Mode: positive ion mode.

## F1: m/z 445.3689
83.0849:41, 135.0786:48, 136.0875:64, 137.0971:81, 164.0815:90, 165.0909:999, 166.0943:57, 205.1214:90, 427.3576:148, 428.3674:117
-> Likely formula C29H48O3 ([M+H]+, ion C29H49O3+). Class: Prenol lipids. It comes off at 7.6 min.
Assigned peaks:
83.0849 = C6H11+
165.0909 = C10H13O2+
205.1214 = C13H17O2+
Chance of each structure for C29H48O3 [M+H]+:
Cc1c(C)c2c(c(C)c1O)CC(=O)C(C)(CCCC(C)CCCC(C)CCCC(C)C)O2, p=17%
Cc1c(C)c2c(c(C)c1O)CCC(C)(CCCC(C)CCCC(C)CCCC1(C)CO1)O2 (in silico), p=6%
not listed, p=77%

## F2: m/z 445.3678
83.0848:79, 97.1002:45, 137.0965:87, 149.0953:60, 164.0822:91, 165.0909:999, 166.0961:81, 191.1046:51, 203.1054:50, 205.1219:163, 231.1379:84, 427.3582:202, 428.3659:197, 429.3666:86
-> Likely formula C29H48O3 ([M+H]+, ion C29H49O3+). Class: Prenol lipids. It comes off at 7.6 min.
Assigned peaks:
83.0848 = C6H11+
97.1002 = C7H13+
137.0965 = C9H13O+
149.0953 = C10H13O+
165.0909 = C10H13O2+
203.1054 = C13H15O2+
205.1219 = C13H17O2+
231.1379 = C15H19O2+
Chance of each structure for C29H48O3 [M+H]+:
Cc1c(C)c2c(c(C)c1O)CC(=O)C(C)(CCCC(C)CCCC(C)CCCC(C)C)O2, p=17%
Cc1c(C)c2c(c(C)c1O)CCC(C)(CCCC(C)CCCC(C)CCCC1(C)CO1)O2 (in silico), p=6%
not listed, p=77%

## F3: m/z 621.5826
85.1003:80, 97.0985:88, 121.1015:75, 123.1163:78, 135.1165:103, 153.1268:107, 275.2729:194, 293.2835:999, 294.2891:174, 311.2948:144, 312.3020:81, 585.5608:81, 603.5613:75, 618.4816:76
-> Best ion formula, uncertain: C40H77O4+. It comes off at 7.7 min.
Assigned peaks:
85.1003 = C6H13+
121.1015 = C9H13+
123.1163 = C9H15+
135.1165 = C10H15+
153.1268 = C10H17O+
275.2729 = C20H35+
293.2835 = C20H37O+
585.5608 = C40H73O2+ loss of 2 H2O

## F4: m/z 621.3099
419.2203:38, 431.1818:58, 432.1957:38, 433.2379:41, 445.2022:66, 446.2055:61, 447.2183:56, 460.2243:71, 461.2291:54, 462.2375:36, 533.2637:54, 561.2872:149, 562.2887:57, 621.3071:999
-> Best ion formula, uncertain: C37H41N4O5+. A better scan would help confirm this. It comes off at 7.8 min.
Assigned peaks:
431.1818 = C25H25N3O4+•
432.1957 = C30H26NO2+
433.2379 = C29H29N4+
446.2055 = C26H28N3O4+
447.2183 = C31H29NO2+•
462.2375 = C27H32N3O4+
533.2637 = C34H35N3O3+•
621.3071 = precursor
Chance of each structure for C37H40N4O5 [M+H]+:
C=Cc1c(C)c2cc3nc(c4c5[nH]c(cc6nc(cc1[nH]2)C(C)=C6CC)c(C)c5C(=C)C4(O)C(=O)OC)C(CCC(=O)OCC)C3, p=24%
not listed, p=76%

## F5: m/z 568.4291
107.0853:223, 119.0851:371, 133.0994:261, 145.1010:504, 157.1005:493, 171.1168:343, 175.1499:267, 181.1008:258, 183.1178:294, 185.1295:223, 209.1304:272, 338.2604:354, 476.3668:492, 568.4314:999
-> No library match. No confident formula. Fragments with one fitting formula: 171.1168 C13H15+, 157.1005 C12H13+, 145.1010 C11H13+, 119.0851 C9H11+, 107.0853 C8H11+. It comes off at 7.8 min.

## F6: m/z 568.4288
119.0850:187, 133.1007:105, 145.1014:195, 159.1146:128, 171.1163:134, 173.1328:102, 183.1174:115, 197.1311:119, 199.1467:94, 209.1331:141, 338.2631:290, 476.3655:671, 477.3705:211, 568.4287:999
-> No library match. No confident formula. Fragments with one fitting formula: 171.1163 C13H15+, 133.1007 C10H13+, 119.0850 C9H11+. It comes off at 7.8 min.

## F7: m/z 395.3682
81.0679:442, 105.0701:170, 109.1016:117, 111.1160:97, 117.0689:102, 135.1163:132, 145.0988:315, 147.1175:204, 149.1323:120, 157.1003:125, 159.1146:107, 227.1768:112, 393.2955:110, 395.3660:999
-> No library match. No confident formula. Fragments with one fitting formula: 157.1003 C12H13+, 149.1323 C11H17+, 135.1163 C10H15+, 117.0689 C9H9+, 111.1160 C8H15+, 105.0701 C8H9+. It comes off at 7.8 min.

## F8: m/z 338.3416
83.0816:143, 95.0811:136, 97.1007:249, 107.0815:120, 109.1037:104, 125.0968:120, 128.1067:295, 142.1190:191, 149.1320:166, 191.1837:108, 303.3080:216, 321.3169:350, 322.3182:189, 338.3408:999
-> Composition C22H44NO+; not identified further. It comes off at 7.9 min.

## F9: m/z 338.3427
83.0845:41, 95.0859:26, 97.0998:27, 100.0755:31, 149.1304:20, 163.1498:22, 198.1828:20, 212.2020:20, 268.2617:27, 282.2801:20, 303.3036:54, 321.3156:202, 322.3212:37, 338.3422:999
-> Composition C22H44NO+; not identified further. It comes off at 7.9 min.

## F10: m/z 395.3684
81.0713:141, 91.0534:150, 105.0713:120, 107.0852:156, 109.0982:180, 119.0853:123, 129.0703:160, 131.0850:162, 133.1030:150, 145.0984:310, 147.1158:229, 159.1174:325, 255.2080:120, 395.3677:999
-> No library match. No confident formula. Fragments with one fitting formula: 147.1158 C11H15+, 131.0850 C10H11+, 119.0853 C9H11+, 107.0852 C8H11+, 91.0534 C7H7+. Often a marker: 91.0534 (benzyl or tropylium); isomers are possible. It comes off at 7.9 min.

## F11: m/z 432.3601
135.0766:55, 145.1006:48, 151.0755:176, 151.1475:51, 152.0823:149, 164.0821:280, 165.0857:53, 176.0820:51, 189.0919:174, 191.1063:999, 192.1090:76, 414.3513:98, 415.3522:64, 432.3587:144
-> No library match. Ranked ion formulas (unconfirmed): C24H51NO3P+ (62% of fragment height). Fragments with one fitting formula: 151.1475 C11H19+. It comes off at 7.9 min.

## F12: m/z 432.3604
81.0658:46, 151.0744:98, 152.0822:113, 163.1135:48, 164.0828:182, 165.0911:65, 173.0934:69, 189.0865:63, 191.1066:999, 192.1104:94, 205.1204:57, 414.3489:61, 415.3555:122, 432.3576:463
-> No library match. Ranked ion formulas (unconfirmed): C24H51NO3P+ (58% of fragment height). Fragments with one fitting formula: 165.0911 C10H13O2+. It comes off at 7.9 min.

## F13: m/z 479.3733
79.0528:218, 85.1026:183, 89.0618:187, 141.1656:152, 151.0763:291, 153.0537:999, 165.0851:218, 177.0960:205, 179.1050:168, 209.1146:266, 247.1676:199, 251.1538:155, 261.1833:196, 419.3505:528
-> Composition C29H51O5+; not identified further. It comes off at 8.0 min.

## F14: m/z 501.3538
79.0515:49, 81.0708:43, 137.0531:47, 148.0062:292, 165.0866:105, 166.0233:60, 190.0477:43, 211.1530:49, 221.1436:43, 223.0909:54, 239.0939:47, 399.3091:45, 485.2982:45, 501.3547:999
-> Composition C29H50NaO5+; not identified further. Another ion of the same compound would help confirm this. It comes off at 8.0 min.

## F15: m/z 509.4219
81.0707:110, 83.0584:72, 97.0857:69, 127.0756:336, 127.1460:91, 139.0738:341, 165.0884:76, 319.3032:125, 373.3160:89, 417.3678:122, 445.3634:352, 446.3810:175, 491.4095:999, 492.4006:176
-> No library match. No confident formula. Neutral losses: H2O to 491.4095. Fragments with one fitting formula: 127.0756 C7H11O2+. It comes off at 8.0 min.

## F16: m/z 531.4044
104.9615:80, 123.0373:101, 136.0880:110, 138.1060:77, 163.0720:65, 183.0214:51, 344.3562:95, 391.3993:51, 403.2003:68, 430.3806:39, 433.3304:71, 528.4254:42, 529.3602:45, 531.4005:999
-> Best ion formula, uncertain: C33H55O5+. It comes off at 8.0 min.

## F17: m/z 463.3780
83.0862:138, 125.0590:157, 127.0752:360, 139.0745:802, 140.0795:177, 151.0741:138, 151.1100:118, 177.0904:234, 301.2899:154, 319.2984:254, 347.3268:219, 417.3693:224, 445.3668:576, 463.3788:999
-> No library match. Ranked ion formulas (unconfirmed): C29H51O4+ (45% of fragment height). Top candidate: [M+H]+ of C29H50O4. Assuming C29H51O4+: assigned ions: 445.3668 C29H49O3+, 319.2984 C22H39O+, 177.0904 C11H13O2+, 151.0741 C9H11O2+, 139.0745 C8H11O2+, 127.0752 C7H11O2+, 125.0590 C7H9O2+, 83.0862 C6H11+. Neutral losses: H2O to 445.3668. It comes off at 8.0 min.

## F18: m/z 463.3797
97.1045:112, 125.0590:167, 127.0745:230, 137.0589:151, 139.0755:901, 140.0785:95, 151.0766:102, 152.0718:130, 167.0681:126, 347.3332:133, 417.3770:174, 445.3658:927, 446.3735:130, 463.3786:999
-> Likely formula C29H50O4 ([M+H]+, ion C29H51O4+). It comes off at 8.0 min.
Assigned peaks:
125.0590 = C7H9O2+
127.0745 = C7H11O2+
137.0589 = C8H9O2+
139.0755 = C8H11O2+
445.3658 = C29H49O3+ loss of H2O
446.3735 = C29H50O3+•
463.3786 = precursor
Chance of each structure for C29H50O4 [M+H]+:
Alpha-Tocospiro A, CC(=O)C1(O)C(C)=C(C)C(=O)C12CCC(C)(CCCC(C)CCCC(C)CCCC(C)C)O2, p=15%
CC(=O)C12OC(C)(CCCC(C)CCCC(C)CCCC(C)C)CCC1(O)C(=O)C(C)=C2C, p=9%
CC1=C(CCC(C)(O)CCCC(C)CCCC(C)CCCC(C)C)C(=O)C2(C)OC2(C)C1=O, p=5%
CC1=C(C)C(=O)C2(C)OC(C)(CCCC(C)CCCC(C)CCCC(C)C)CCC2(O)C1=O, p=4%
CC1=C(C)C(=O)C2(CCC(C)(O)CCCC(C)CCCC(C)CCCC(C)C)OC2(C)C1=O, p=4%
not listed, p=63%

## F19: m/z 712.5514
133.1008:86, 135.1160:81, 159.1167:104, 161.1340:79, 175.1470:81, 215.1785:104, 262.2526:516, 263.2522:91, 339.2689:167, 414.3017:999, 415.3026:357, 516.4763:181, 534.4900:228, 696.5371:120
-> Likely formula C44H73NO6 ([M+H]+, ion C44H74NO6+). It comes off at 8.0 min.

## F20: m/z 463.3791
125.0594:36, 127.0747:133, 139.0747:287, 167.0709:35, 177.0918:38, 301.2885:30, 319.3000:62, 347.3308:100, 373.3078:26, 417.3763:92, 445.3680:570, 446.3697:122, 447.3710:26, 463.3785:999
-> Likely formula C29H50O4 ([M+H]+, ion C29H51O4+). It comes off at 8.1 min.

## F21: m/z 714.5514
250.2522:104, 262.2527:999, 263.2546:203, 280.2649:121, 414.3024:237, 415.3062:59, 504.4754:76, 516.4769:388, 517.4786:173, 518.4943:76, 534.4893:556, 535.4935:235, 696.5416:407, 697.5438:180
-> A weak lead: HexCer 34:2;O3, C40H75NO9, [M+H]+. It comes off at 8.1 min.
Assigned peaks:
250.2522 = C17H32N+
262.2527 = C18H32N+
504.4754 = C33H62NO2+
516.4769 = C34H62NO2+

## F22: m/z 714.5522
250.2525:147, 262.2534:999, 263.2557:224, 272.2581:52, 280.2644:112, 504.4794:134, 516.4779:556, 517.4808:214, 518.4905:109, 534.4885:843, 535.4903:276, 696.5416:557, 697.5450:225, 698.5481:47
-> Composition C40H76NO9+; not identified further. It comes off at 8.1 min.

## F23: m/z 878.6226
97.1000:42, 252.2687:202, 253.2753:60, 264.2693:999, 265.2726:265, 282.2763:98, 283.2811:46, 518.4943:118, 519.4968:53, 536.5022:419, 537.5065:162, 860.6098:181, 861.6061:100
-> Composition C46H88NO14+; not identified further. A better scan would help confirm this. It comes off at 8.1 min.

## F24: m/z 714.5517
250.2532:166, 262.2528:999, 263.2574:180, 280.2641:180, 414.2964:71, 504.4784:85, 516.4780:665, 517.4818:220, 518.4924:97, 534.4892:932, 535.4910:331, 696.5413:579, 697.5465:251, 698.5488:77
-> A weak lead: HexCer 34:2;O3, C40H75NO9, [M+H]+. It comes off at 8.1 min.

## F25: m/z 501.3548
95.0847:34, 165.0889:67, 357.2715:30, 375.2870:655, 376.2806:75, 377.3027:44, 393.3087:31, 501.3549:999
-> Best ion formula, uncertain: C29H50NaO5+. Another ion of the same compound would help confirm this. It comes off at 8.1 min.
Assigned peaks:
95.0847 = C7H11+
165.0889 = C8H14NaO2+
501.3549 = precursor

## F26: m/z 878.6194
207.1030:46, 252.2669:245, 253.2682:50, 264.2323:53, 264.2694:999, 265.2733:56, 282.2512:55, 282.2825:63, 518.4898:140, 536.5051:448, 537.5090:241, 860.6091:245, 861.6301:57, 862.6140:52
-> Composition C46H88NO14+; not identified further. A better scan would help confirm this. It comes off at 8.1 min.

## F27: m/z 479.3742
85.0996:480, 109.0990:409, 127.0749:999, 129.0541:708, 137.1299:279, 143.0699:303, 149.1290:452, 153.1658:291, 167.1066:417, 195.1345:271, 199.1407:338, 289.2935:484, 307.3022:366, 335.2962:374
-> Best ion formula, uncertain: C29H51O5+. It comes off at 8.1 min.

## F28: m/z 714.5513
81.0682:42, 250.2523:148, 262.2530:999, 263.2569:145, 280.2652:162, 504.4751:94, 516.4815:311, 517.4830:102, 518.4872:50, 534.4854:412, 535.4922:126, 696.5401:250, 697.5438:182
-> A weak lead: HexCer 34:2;O3, C40H75NO9, [M+H]+. It comes off at 8.1 min.
Assigned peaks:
250.2523 = C17H32N+
262.2530 = C18H32N+
504.4751 = C33H62NO2+
534.4854 = C34H64NO3+
696.5401 = C40H74NO8+ loss of H2O
697.5438 = C40H75NO8+•

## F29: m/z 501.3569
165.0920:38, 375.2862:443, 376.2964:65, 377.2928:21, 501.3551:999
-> Best ion formula, uncertain: C29H50NaO5+. Another ion of the same compound would help confirm this. It comes off at 8.1 min.
Assigned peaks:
375.2862 = C22H40NaO3+
376.2964 = C24H40O3+•
501.3551 = precursor

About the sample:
Species: Homo sapiens
Instrument: maXis
This injection: method: reverse phase C18, ESI positive, maXis II; material: feces; extract: methanol-water (1:1); clinical group: healthy
Title: twin study
Accession: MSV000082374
